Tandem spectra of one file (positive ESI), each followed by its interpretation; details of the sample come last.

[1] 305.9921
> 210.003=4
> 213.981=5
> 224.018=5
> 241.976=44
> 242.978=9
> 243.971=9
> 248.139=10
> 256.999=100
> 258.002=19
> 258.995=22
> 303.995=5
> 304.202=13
Losses from the precursor: CH2O2 + H2O to 241.976. Formula candidates: C9H8NO9S+ 0.35. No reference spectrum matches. Eluted at 518 s.

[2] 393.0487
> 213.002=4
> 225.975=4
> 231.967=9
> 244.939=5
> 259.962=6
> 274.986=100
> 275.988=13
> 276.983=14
Reads as inorganic or metal-containing ion. Confidence 0.65. Eluted at 538 s.

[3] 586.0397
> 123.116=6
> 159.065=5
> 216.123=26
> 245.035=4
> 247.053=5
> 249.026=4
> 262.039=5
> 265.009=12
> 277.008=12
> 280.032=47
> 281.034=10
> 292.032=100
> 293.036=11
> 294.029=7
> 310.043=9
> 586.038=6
Low-mass fragments fit 159.065 C7H11O4+, 123.116 C9H15+. Formula: undetermined. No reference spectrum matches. Eluted at 555 s.

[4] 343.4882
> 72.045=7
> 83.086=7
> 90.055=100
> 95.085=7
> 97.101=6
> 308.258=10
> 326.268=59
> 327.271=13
Low-mass fragments fit 95.085 C7H11+, 90.055 C3H8NO2+, 72.045 C3H6NO+. Formula: undetermined. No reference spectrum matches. Eluted at 594 s.

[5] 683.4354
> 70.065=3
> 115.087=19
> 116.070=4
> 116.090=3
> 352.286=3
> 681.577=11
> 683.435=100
Low-mass fragments fit 116.070 C5H10NO2+, 115.087 C5H11N2O+, 70.065 C4H8N+. Formula: undetermined. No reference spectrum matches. Eluted at 763 s.

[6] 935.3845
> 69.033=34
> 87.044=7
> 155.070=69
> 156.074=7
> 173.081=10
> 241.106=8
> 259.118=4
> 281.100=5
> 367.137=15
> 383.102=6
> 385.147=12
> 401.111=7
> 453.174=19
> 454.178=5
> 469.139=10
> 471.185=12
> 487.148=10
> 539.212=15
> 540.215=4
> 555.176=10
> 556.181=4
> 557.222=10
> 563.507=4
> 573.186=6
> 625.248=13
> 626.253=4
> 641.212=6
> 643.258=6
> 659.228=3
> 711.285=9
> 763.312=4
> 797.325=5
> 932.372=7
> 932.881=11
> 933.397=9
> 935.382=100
Low-mass fragments fit 155.070 C8H11O3+, 87.044 C4H7O2+, 69.033 C4H5O+. Formula: undetermined. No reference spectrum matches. Eluted at 888 s.

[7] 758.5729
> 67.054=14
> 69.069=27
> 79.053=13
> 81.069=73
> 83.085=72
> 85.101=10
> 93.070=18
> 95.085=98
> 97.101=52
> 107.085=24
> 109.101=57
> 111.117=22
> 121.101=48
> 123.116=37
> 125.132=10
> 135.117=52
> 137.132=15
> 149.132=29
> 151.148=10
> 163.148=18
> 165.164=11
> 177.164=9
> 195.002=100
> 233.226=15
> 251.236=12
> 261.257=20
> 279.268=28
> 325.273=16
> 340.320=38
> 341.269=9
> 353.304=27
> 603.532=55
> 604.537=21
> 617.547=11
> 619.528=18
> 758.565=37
Assigned ions: 95.085 C7H11+, 81.069 C6H9+. Ion formula C42H81NO8P+; adduct and structure open. Likely class: Glycerophospholipids. Confidence 0.98. Eluted at 1041 s.

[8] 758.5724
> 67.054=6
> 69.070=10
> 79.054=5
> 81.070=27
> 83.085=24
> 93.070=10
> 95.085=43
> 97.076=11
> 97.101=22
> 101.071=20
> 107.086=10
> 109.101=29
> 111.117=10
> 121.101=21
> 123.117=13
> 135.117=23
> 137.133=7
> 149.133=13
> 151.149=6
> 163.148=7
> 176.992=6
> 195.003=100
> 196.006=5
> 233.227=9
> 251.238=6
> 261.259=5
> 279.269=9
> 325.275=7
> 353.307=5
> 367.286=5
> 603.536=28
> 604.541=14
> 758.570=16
Ion formula probably C42H81NO8P+. This scan alone may not settle the call. Confidence 0.79. Eluted at 1353 s.

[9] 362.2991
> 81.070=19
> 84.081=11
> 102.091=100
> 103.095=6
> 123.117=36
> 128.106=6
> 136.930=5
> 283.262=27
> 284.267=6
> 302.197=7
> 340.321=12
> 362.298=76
Low-mass fragments fit 123.117 C9H15+, 102.091 C5H12NO+, 81.070 C6H9+. Formula: undetermined. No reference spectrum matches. Eluted at 1380 s.

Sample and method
Sample origin: Burkholderia
Acquired on: impact
Run details: genotype: wild type; extract: ethyl acetate; strain: Burkholderia cenocepacia J2315; medium: LB
Data set: Burkholderia trimethoprim LB
